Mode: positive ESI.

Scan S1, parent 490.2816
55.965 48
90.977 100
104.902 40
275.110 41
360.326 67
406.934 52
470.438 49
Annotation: Best ion formula, uncertain: C28H36N5O3+. Much of the strong signal is not assigned to this ion. Elutes at 691 s.

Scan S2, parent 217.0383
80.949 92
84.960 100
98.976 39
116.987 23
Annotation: Reads as inorganic or metal-containing ion. Estimated probability 0.80. Elutes at 591 s.

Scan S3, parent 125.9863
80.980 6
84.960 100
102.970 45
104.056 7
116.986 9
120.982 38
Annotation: Probably not a sample metabolite as such: calcium adduct ion, CaC3H4NO2+. Estimated probability 0.65. Elutes at 618 s.

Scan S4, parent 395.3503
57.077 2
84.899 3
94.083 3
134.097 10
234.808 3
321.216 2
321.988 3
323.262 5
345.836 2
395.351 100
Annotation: Ion formula C28H44N+; adduct and structure open. The selected precursor is its M+1 isotope peak. Elutes at 690 s.

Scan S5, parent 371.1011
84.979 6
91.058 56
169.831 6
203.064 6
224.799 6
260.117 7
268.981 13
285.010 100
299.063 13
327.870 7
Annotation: Reads as siloxane background ion. Estimated probability 0.95. Elutes at 835 s.

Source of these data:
Mass spectrometer: Thermo Fusion
Sample metadata: run type: standard; material: metabolite standards
Dataset: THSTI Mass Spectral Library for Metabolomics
Tags: metabolomics, standards
